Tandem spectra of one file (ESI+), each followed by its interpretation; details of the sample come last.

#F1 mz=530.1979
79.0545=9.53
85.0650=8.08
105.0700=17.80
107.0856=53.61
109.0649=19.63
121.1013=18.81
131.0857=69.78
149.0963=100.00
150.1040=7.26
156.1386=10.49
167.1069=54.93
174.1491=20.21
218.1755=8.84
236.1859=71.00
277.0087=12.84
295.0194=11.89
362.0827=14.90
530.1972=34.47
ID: Tentative formulas, best first: C22H32N3O12+ (100% of fragment height). The first would be C22H31N3O12 as [M+H]+. Under C22H32N3O12+: fragment formulas: 362.0827 C12H16N3O10+, 295.0194 C11H7N2O8+, 236.1859 C11H26NO4+, 218.1755 C11H24NO3+, 174.1491 C9H20NO2+, 167.1069 C10H15O2+, 156.1386 C9H18NO+, 149.0963 C10H13O+, 131.0857 C10H11+, 121.1013 C9H13+, 109.0649 C7H9O+, 107.0856 C8H11+, 105.0700 C8H9+, 85.0650 C5H9O+, 79.0545 C6H7+. Retention time: 6.5 min.

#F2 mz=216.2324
100.1121=9.83 [C6H14N+]
107.0856=1.87
114.1278=10.78 [C7H16N+]
121.1013=6.67
123.0806=3.45
135.1169=5.21
153.1276=3.47
156.1749=81.05 [C10H22N+ (loss of C3H8O)]
163.1118=6.83
170.1543=2.79
174.1853=3.33 [C10H24NO+ (loss of C3H6)]
181.1224=22.83
198.1487=2.58
199.1332=3.66
216.2324=100.00 [precursor]
ID: C13H30NO+; most likely C13H29NO as [M+H]+. No structure assigned. (p = 0.82). Retention time: 5.8 min.

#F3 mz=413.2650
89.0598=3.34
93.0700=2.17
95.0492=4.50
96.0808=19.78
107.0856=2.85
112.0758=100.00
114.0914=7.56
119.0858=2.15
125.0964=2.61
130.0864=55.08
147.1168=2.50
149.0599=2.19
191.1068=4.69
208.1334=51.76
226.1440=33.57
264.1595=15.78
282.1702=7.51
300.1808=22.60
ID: Tentative formulas, best first: C21H37N2O6+ (100% of fragment height). Under C21H37N2O6+: peaks explained: 300.1808 C15H26NO5+, 282.1702 C15H24NO4+, 264.1595 C15H22NO3+, 226.1440 C12H20NO3+, 208.1334 C12H18NO2+, 191.1068 C12H15O2+, 130.0864 C6H12NO2+, 114.0914 C6H12NO+, 112.0758 C6H10NO+, 96.0808 C6H10N+, 95.0492 C6H7O+. Retention time: 6.2 min.

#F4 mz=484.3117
85.0650=12.43 [C5H9O+]
87.0442=24.29 [C4H7O2+]
89.0598=89.60 [C4H9O2+]
99.0442=21.95 [C5H7O2+]
99.0805=22.47 [C6H11O+]
115.0755=54.93 [C6H11O2+]
131.0703=12.63 [C6H11O3+]
133.0860=100.00 [C6H13O3+]
141.0911=15.05 [C8H13O2+]
157.0861=14.54 [C8H13O3+]
159.1018=12.52 [C8H15O3+]
165.0913=12.15 [C10H13O2+]
166.0990=34.79 [C10H14O2+•]
174.1855=47.00 [C10H24NO+]
177.1123=15.76 [C8H17O4+]
239.1492=14.44 [C10H23O6+]
365.2177=19.48 [C17H33O8+]
449.2747=20.43 [C22H41O9+ (loss of H2O + NH3)]
ID: Best ion formula, uncertain: C22H46NO10+. (p = 0.79). Retention time: 6.7 min.

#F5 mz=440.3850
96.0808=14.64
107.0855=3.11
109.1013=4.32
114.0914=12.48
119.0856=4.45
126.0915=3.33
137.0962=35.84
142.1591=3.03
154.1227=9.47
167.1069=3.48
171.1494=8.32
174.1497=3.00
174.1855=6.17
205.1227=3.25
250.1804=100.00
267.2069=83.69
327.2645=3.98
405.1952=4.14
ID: Tentative formulas, best first: C25H50N3O3+ (76% of fragment height). By mass alone: 174.1855 C10H24NO+, 171.1494 C9H19N2O+, 154.1227 C9H16NO+, 137.0962 C9H13O+, 114.0914 C6H12NO+, 96.0808 C6H10N+. Retention time: 6.8 min.

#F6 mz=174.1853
98.0965=2.52
100.1121=4.99 [C6H14N+ (loss of C4H10O)]
104.0495=0.86
114.0913=0.68
114.1278=1.38 [C7H16N+ (loss of C3H8O)]
116.1070=1.34 [C6H14NO+ (loss of C4H10)]
118.1226=10.08 [C6H16NO+ (loss of C4H8)]
132.0808=0.56
146.0962=1.45
156.1384=3.05
156.1748=2.09 [C10H22N+ (loss of H2O)]
174.1853=100.00 [precursor]
ID: [M+H]+ of C10H23NO; a weak lead is 2-(dibutylamino)ethanol, CCCCN(CCO)CCCC or something close to it. Likely class: Organonitrogen compounds. (p = 0.51). Retention time: 6.9 min.
Structure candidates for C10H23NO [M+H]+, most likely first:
- 2-(dibutylamino)ethanol, CCCCN(CCO)CCCC: 36%
- not listed: 64%

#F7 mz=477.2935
137.0961=1.15
194.1151=2.23 [C9H17NNaO2+]
210.1101=2.01 [C9H17NNaO3+]
211.0939=1.28
250.1803=1.52
290.1727=11.69 [C15H25NNaO3+]
364.2095=49.61 [C18H31NNaO5+]
477.2938=100.00 [precursor]
ID: Best ion formula, uncertain: C24H42N2NaO6+. (p = 0.67). Retention time: 7.5 min.
Structure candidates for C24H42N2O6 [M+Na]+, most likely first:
- CCC(C)C1NC(=O)C(C(C)C)OC(=O)C(CC(C)C)OC(=O)C(CC(C)C)N(C)C1=O (in silico): 11%
- CCC(C)C1C(=O)OC(C(C)C)C(=O)N(C)C(C(C)CC)C(=O)OC(C(C)C)C(=O)N1C: 6%
- not listed: 83%

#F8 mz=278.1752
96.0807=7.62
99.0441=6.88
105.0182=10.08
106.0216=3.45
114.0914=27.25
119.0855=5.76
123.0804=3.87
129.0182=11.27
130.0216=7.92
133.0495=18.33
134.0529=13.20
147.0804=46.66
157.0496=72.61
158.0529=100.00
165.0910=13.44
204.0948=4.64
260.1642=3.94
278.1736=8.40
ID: Best ion formula, uncertain: C16H24NO3+. Much of the strong signal is not assigned to this ion. Retention time: 7.0 min.

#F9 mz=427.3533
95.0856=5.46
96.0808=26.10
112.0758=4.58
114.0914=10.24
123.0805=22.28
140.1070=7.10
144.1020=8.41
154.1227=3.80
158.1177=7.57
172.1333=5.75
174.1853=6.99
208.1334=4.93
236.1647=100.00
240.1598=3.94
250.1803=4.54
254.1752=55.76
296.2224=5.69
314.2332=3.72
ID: Tentative formulas, best first: C24H47N2O4+ (78% of fragment height). By mass alone: 174.1853 C10H24NO+, 172.1333 C9H18NO2+, 158.1177 C8H16NO2+, 144.1020 C7H14NO2+, 140.1070 C8H14NO+, 123.0805 C8H11O+, 114.0914 C6H12NO+, 96.0808 C6H10N+, 95.0856 C7H11+. Retention time: 7.1 min.

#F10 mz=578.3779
149.0969=0.61
193.1313=1.85 [C9H18N2NaO+]
210.1100=0.96
235.1776=0.86
238.1417=0.65
363.2257=27.15 [C18H32N2NaO4+]
391.2569=29.71 [C20H36N2NaO4+]
405.2726=5.79 [C21H38N2NaO4+]
578.3782=100.00 [precursor]
ID: C29H53N3NaO7+; most likely C29H53N3O7 as [M+Na]+. No structure assigned. (p = 0.84). Retention time: 7.6 min.

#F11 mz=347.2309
98.0965=12.78 [C6H12N+]
114.0914=2.40
116.1070=6.28 [C6H14NO+]
156.1384=20.06 [C9H18NO+]
174.1489=100.00 [C9H20NO2+]
214.1802=40.89 [C12H24NO2+]
347.2307=7.60 [precursor]
ID: C18H32N2NaO3+; most likely C18H32N2O3 as [M+Na]+. No structure assigned. Another ion of the same compound would help confirm this. (p = 0.85). Retention time: 7.0 min.

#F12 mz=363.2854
96.0808=7.36 [C6H10N+]
138.0914=2.81
156.1385=17.60 [C9H18NO+]
208.1334=12.55
214.1803=100.00 [C12H24NO2+]
230.1575=18.40
ID: Best ion formula, uncertain: C18H39N2O5+. Another ion of the same compound would help confirm this. (p = 0.78). Retention time: 7.2 min.

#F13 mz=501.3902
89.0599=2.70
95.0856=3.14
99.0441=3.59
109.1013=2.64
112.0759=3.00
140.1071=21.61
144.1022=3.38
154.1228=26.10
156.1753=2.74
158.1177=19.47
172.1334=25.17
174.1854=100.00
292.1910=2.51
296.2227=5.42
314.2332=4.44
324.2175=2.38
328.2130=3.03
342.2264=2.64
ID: Tentative formulas, best first: C27H53N2O6+ (86% of fragment height). Under C27H53N2O6+: fragments: 314.2332 C17H32NO4+, 296.2227 C17H30NO3+, 174.1854 C10H24NO+, 172.1334 C9H18NO2+, 158.1177 C8H16NO2+, 154.1228 C9H16NO+, 140.1071 C8H14NO+. Retention time: 7.1 min.

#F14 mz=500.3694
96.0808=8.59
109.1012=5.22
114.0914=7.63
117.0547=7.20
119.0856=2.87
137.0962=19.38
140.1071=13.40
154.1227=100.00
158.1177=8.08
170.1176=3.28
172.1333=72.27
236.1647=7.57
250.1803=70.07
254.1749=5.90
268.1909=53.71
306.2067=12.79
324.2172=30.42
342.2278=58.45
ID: Tentative formulas, best first: C26H50N3O6+ (96% of fragment height). Under C26H50N3O6+: fragment formulas: 342.2278 C18H32NO5+, 324.2172 C18H30NO4+, 268.1909 C15H26NO3+, 254.1749 C14H24NO3+, 250.1803 C15H24NO2+, 236.1647 C14H22NO2+, 172.1333 C9H18NO2+, 158.1177 C8H16NO2+, 154.1227 C9H16NO+, 140.1071 C8H14NO+, 137.0962 C9H13O+, 117.0547 C5H9O3+, 114.0914 C6H12NO+, 109.1012 C8H13+, 96.0808 C6H10N+. Retention time: 7.5 min.

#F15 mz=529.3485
109.1013=5.24 [C8H13+]
140.1071=16.20 [C8H14NO+]
154.1227=100.00 [C9H16NO+]
158.1177=8.67 [C8H16NO2+]
170.1177=4.50 [C9H16NO2+]
172.1333=68.16 [C9H18NO2+]
306.2067=11.10 [C18H28NO3+]
324.2173=22.50 [C18H30NO4+]
342.2276=22.78 [C18H32NO5+]
ID: Best ion formula, uncertain: C27H49N2O8+. (p = 0.51). Retention time: 7.4 min.

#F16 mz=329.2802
81.0701=18.41 [C6H9+]
93.0699=17.41 [C7H9+]
95.0856=17.00 [C7H11+]
107.0856=25.56 [C8H11+]
119.0856=16.72 [C9H11+]
120.0889=37.57
121.1013=35.50 [C9H13+]
125.0962=15.09 [C8H13O+]
135.1169=36.91 [C10H15+]
148.0840=22.96
167.1036=35.55
170.1177=47.14 [C9H16NO2+]
235.1695=100.00
259.2057=19.12
277.2165=94.63
294.2430=73.14 [C18H32NO2+ (loss of H2O + NH3)]
312.2179=29.88
329.2798=21.58 [precursor]
ID: Best ion formula, uncertain: C18H37N2O3+. Another ion of the same compound would help confirm this. (p = 0.89). Retention time: 6.9 min.

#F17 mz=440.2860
87.0442=20.95 [C4H7O2+]
89.0598=100.00 [C4H9O2+]
99.0442=10.78 [C5H7O2+]
99.0805=27.39 [C6H11O+]
115.0755=73.68 [C6H11O2+]
131.0704=14.17 [C6H11O3+]
133.0860=43.58 [C6H13O3+]
141.0912=10.77 [C8H13O2+]
157.0862=10.27 [C8H13O3+]
174.1851=9.50 [C10H24NO+]
177.1123=50.00 [C8H17O4+]
195.1228=14.31 [C8H19O5+]
207.1227=36.16 [C9H19O5+]
215.1278=29.17 [C11H19O4+]
291.1804=18.16 [C14H27O6+]
321.1913=18.26 [C15H29O7+]
405.1931=10.31
405.2496=24.50 [C20H37O8+ (loss of H2O + NH3)]
ID: C20H42NO9+; most likely C20H38O9 as [M+NH4]+. No structure assigned. (p = 0.81). Retention time: 6.6 min.

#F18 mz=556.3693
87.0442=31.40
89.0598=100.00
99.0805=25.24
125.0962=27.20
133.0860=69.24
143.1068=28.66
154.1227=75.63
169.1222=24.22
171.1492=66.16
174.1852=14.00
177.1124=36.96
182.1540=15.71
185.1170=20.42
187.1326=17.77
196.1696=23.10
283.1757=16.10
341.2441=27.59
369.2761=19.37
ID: By mass alone: 174.1852 C10H24NO+, 171.1492 C9H19N2O+, 169.1222 C10H17O2+, 154.1227 C9H16NO+, 143.1068 C8H15O2+, 133.0860 C6H13O3+, 125.0962 C8H13O+, 99.0805 C6H11O+, 89.0598 C4H9O2+, 87.0442 C4H7O2+. Possible markers: 133.0860 (polyethylene glycol unit), 89.0598 (polyethylene glycol unit). Retention time: 7.7 min.

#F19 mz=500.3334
109.1013=5.23 [C8H13+]
137.0963=2.42
140.1071=5.97 [C8H14NO+]
142.0863=3.02
153.1388=4.20 [C9H17N2+]
154.1228=100.00 [C9H16NO+]
157.1337=6.88 [C8H17N2O+]
170.1177=3.41
171.1493=89.55 [C9H19N2O+]
172.1334=2.93
277.1914=2.85
278.1753=3.01
295.2019=13.71 [C16H27N2O3+]
305.2226=5.51 [C18H29N2O2+]
306.2068=2.66
313.2124=29.17 [C16H29N2O4+]
323.2332=11.52 [C18H31N2O3+]
341.2438=23.80 [C18H33N2O4+]
ID: Best ion formula, uncertain: C25H46N3O7+. (p = 0.52). Retention time: 6.0 min.

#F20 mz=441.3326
96.0808=14.47 [C6H10N+]
109.1012=3.74
114.0914=9.53 [C6H12NO+]
119.0856=3.26
126.0914=7.12 [C7H12NO+]
137.0961=33.13 [C9H13O+]
154.1227=11.16 [C9H16NO+]
158.1177=7.15 [C8H16NO2+]
158.1539=5.73 [C9H20NO+]
172.1332=15.72 [C9H18NO2+]
174.1853=4.35 [C10H24NO+]
222.1492=3.64
250.1803=100.00 [C15H24NO2+]
254.1753=3.27
254.2116=6.56 [C15H28NO2+]
268.1908=55.27 [C15H26NO3+]
310.2380=10.67 [C18H32NO3+]
328.2486=6.27 [C18H34NO4+]
ID: Best ion formula, uncertain: C24H45N2O5+. (p = 0.59). Retention time: 7.6 min.

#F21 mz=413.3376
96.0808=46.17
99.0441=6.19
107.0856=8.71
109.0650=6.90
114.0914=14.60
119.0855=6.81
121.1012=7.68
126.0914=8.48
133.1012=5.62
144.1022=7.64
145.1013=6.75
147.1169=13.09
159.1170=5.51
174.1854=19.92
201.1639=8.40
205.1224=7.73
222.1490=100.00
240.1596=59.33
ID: Tentative formulas, best first: C23H45N2O4+ (97% of fragment height). The first would be C23H44N2O4 as [M+H]+. Under C23H45N2O4+: assigned ions: 240.1596 C13H22NO3+, 222.1490 C13H20NO2+, 205.1224 C13H17O2+, 201.1639 C15H21+, 174.1854 C10H24NO+, 159.1170 C12H15+, 147.1169 C11H15+, 145.1013 C11H13+, 144.1022 C7H14NO2+, 133.1012 C10H13+, 126.0914 C7H12NO+, 121.1012 C9H13+, 119.0855 C9H11+, 114.0914 C6H12NO+, 109.0650 C7H9O+, 107.0856 C8H11+, 99.0441 C5H7O2+, 96.0808 C6H10N+. Retention time: 6.6 min.

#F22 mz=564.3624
193.1314=2.58 [C9H18N2NaO+]
210.1107=1.18
363.2257=33.86 [C18H32N2NaO4+]
377.2414=39.72 [C19H34N2NaO4+]
564.3626=100.00 [precursor]
ID: C28H51N3NaO7+; most likely C28H51N3O7 as [M+Na]+. No structure assigned. (p = 0.87). Retention time: 7.1 min.

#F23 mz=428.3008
81.0701=2.34
89.0597=2.71
95.0493=2.12
98.0965=10.61 [C6H12N+]
109.0649=2.26
114.0913=3.94
116.1070=4.15 [C6H14NO+]
119.0492=4.35 [C8H7O+]
121.1013=3.26
125.0960=2.87
133.1011=2.87
156.1384=21.75 [C9H18NO+]
174.1490=100.00 [C9H20NO2+]
174.1825=3.93
191.1795=3.10
237.1855=3.65
295.1901=2.39
428.3003=38.94 [precursor]
ID: Best ion formula, uncertain: C23H42NO6+. (p = 0.85). Retention time: 7.5 min.

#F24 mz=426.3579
105.0699=8.00 [C8H9+]
107.0857=8.06 [C8H11+]
119.0856=13.61 [C9H11+]
121.1013=8.95 [C9H13+]
133.1013=12.35 [C10H13+]
143.0857=10.80 [C11H11+]
147.1169=13.59 [C11H15+]
157.1014=16.53 [C12H13+]
159.1170=47.92 [C12H15+]
161.0963=11.06 [C11H13O+]
173.1326=30.32 [C13H17+]
174.1854=100.00 [C10H24NO+]
177.1275=7.97 [C12H17O+]
187.1481=11.72 [C14H19+]
199.1483=25.27 [C15H19+]
217.1589=23.30 [C15H21O+]
235.1695=19.18
426.3609=11.51 [precursor]
ID: Best ion formula, uncertain: C25H48NO4+. (p = 0.72). Retention time: 7.4 min.

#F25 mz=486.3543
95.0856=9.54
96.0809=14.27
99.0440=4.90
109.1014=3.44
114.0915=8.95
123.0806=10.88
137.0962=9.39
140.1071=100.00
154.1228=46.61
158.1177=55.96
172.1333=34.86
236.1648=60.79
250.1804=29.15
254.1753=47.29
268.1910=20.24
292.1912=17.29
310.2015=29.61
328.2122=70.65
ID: Tentative formulas, best first: C25H48N3O6+ (96% of fragment height). By mass alone: 172.1333 C9H18NO2+, 158.1177 C8H16NO2+, 154.1228 C9H16NO+, 140.1071 C8H14NO+, 137.0962 C9H13O+, 123.0806 C8H11O+, 114.0915 C6H12NO+, 96.0809 C6H10N+, 95.0856 C7H11+. Retention time: 7.0 min.

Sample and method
Source given for the study: environmental samples
Instrument: Q Exactive
Study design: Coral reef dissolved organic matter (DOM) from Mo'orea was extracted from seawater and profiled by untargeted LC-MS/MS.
Method: Q Exactive LC-MS/MS, PPL extract
Setting: coral reef, Mo'orea
Material: seawater DOM (PPL extract)
Project: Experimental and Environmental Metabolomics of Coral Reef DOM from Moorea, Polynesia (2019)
